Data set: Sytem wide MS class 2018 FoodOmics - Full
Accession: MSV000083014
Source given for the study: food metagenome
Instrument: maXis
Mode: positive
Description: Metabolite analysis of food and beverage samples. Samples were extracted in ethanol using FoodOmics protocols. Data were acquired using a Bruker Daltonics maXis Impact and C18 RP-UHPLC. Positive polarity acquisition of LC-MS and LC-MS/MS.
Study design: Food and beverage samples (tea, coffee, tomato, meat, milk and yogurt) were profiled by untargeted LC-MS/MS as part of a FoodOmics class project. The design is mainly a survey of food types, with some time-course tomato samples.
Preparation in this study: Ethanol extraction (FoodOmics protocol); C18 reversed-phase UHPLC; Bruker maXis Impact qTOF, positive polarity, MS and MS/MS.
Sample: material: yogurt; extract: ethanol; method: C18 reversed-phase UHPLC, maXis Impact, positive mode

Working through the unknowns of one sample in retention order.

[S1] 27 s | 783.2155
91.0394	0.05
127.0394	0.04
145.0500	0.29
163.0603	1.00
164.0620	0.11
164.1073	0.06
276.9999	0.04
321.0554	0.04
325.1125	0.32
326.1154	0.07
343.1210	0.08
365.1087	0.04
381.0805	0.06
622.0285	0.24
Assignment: Fragments with one fitting formula: 164.1073 C10H14NO+, 91.0394 C3H7O3+. No formula scored well. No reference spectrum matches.

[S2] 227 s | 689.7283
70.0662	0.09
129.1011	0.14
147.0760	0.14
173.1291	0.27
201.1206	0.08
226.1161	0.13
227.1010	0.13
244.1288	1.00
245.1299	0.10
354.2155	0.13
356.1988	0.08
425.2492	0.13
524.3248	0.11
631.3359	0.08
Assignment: Fragments with one fitting formula: 147.0760 C5H11N2O3+. No formula scored well. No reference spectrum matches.

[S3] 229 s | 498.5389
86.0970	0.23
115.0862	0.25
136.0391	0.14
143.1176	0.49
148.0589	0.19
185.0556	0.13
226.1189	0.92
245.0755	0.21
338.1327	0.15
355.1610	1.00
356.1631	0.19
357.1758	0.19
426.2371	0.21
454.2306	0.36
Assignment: Fragments with one fitting formula: 115.0862 C5H11N2O+, 86.0970 C5H12N+. No formula scored well. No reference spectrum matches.

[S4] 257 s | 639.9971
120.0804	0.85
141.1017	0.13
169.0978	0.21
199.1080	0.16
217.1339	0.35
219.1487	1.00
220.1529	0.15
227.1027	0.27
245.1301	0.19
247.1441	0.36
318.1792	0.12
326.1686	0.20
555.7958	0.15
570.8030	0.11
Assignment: Fragments with one fitting formula: 120.0804 C8H10N+. No formula scored well. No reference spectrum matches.

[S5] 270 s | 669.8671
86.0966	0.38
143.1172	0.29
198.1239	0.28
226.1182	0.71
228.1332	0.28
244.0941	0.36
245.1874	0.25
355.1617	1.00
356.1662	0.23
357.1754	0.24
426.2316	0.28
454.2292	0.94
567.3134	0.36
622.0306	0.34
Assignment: Fragments with one fitting formula: 86.0966 C5H12N+. No formula scored well. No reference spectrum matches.

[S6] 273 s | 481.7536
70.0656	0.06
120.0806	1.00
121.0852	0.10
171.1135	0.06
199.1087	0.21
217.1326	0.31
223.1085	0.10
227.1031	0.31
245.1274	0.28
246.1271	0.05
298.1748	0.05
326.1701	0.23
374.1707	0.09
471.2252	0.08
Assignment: Fragments with one fitting formula: 120.0806 C8H10N+, 70.0656 C4H8N+. No formula scored well. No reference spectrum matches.

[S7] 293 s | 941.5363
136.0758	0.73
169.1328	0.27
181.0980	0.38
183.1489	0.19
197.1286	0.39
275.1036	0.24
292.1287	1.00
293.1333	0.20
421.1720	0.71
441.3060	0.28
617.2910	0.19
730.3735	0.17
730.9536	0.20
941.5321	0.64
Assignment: Fragments with one fitting formula: 136.0758 C8H10NO+. No formula scored well. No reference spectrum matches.

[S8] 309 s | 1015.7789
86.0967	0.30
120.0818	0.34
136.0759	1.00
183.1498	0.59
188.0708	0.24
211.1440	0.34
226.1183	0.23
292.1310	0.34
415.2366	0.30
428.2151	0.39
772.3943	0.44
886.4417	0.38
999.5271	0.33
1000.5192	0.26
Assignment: Fragments with one fitting formula: 136.0759 C8H10NO+, 86.0967 C5H12N+. No formula scored well. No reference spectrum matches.

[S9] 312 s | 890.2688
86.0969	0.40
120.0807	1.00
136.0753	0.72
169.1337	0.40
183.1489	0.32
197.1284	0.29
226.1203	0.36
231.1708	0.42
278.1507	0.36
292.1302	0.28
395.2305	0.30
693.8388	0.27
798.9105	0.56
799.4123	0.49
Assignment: Fragments with one fitting formula: 169.1337 C9H17N2O+, 120.0807 C8H10N+, 86.0969 C5H12N+. No formula scored well. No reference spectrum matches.

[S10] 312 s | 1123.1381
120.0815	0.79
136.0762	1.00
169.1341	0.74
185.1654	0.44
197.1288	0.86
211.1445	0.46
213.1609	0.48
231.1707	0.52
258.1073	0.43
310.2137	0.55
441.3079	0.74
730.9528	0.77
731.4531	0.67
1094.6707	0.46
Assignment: Fragments with one fitting formula: 169.1341 C9H17N2O+, 136.0762 C8H10NO+, 120.0815 C8H10N+. No formula scored well. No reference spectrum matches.

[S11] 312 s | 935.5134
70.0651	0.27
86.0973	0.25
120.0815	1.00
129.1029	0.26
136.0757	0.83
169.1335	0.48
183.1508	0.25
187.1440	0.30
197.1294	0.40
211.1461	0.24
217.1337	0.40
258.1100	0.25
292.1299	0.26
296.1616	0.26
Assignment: Fragments with one fitting formula: 129.1029 C6H13N2O+, 120.0815 C8H10N+, 86.0973 C5H12N+, 70.0651 C4H8N+. No formula scored well. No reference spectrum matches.

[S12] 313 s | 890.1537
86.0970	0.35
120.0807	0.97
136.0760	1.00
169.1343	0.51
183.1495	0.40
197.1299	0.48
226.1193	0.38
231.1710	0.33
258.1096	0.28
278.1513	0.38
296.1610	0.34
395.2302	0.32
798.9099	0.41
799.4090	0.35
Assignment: Fragments with one fitting formula: 169.1343 C9H17N2O+, 136.0760 C8H10NO+, 120.0807 C8H10N+, 86.0970 C5H12N+. No formula scored well. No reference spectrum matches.

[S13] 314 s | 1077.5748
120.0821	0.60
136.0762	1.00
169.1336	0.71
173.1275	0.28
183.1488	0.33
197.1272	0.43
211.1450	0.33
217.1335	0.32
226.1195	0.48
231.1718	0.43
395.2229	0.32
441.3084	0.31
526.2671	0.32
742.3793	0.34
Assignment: Fragments with one fitting formula: 136.0762 C8H10NO+. No formula scored well. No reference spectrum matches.

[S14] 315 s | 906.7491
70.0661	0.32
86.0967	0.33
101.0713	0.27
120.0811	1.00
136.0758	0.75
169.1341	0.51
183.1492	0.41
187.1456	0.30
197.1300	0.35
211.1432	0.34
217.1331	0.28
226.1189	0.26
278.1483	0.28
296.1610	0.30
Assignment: Fragments with one fitting formula: 169.1341 C9H17N2O+, 136.0758 C8H10NO+, 120.0811 C8H10N+, 101.0713 C4H9N2O+, 86.0967 C5H12N+. No formula scored well. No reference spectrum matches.

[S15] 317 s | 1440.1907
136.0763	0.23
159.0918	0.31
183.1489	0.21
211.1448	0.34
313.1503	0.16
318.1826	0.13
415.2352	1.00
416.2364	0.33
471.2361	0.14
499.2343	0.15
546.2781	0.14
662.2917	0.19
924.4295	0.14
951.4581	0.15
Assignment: Fragments with one fitting formula: 159.0918 C10H11N2+, 136.0763 C8H10NO+. No formula scored well. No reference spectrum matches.

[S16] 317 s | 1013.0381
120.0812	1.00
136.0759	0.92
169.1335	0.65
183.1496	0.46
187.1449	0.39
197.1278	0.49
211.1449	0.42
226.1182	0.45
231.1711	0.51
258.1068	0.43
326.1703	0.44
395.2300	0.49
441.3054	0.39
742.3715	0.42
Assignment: Fragments with one fitting formula: 136.0759 C8H10NO+, 120.0812 C8H10N+. No formula scored well. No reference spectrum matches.

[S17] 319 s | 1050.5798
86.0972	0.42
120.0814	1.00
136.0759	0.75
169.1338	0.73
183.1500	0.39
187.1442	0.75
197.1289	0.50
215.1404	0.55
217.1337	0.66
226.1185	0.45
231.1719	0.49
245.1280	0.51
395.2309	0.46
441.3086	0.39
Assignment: Fragments with one fitting formula: 169.1338 C9H17N2O+, 136.0759 C8H10NO+, 120.0814 C8H10N+, 86.0972 C5H12N+. No formula scored well. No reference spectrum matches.

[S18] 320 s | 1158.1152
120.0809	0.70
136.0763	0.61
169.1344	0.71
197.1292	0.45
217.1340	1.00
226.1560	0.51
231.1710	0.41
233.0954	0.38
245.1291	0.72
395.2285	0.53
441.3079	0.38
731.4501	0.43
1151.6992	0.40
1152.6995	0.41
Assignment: Fragments with one fitting formula: 169.1344 C9H17N2O+, 136.0763 C8H10NO+, 120.0809 C8H10N+. No formula scored well. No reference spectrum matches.

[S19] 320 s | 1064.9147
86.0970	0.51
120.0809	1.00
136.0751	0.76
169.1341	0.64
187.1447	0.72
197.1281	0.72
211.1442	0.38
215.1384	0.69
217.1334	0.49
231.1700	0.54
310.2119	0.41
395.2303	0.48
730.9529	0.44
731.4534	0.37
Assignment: Fragments with one fitting formula: 169.1341 C9H17N2O+, 120.0809 C8H10N+, 86.0970 C5H12N+. No formula scored well. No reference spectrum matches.

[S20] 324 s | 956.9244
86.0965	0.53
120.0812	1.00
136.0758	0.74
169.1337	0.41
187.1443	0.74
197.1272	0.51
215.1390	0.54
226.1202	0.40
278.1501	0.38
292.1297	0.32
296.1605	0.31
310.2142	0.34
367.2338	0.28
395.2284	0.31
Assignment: Fragments with one fitting formula: 169.1337 C9H17N2O+, 136.0758 C8H10NO+, 120.0812 C8H10N+, 86.0965 C5H12N+. No formula scored well. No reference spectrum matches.

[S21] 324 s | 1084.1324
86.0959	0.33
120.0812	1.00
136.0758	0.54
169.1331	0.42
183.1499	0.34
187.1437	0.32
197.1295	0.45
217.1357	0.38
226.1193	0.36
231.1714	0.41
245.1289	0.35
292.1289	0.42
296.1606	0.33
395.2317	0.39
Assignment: Fragments with one fitting formula: 136.0758 C8H10NO+, 120.0812 C8H10N+, 86.0959 C5H12N+. No formula scored well. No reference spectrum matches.

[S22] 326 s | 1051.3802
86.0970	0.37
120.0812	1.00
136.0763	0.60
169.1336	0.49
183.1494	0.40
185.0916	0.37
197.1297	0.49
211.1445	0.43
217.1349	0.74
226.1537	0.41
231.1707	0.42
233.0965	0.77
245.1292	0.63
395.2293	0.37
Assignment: Fragments with one fitting formula: 136.0763 C8H10NO+, 120.0812 C8H10N+, 86.0970 C5H12N+. No formula scored well. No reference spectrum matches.

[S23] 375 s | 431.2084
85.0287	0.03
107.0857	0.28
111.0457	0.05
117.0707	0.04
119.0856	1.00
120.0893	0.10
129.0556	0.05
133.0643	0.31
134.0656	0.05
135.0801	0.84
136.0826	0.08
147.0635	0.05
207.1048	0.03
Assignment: Ion formula probably C24H31O7+. Estimated probability 0.63.
Peaks:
107.0857 C8H11+
117.0707 C9H9+
119.0856 C9H11+
129.0556 C6H9O3+
133.0643 C9H9O+
135.0801 C9H11O+

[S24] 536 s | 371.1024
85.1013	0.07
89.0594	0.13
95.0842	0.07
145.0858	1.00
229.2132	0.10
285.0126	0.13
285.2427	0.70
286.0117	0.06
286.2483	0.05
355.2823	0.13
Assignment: Fragments with one fitting formula: 89.0594 C4H9O2+, 85.1013 C6H13+. No formula scored well. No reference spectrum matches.

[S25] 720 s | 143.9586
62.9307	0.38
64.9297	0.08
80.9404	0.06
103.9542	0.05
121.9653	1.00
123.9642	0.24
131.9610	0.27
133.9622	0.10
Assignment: Likely inorganic or metal-containing ion. Estimated probability 0.80.

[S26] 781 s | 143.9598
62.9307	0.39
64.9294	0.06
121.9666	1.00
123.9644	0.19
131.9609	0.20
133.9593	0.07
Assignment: Likely inorganic or metal-containing ion. Estimated probability 0.80.
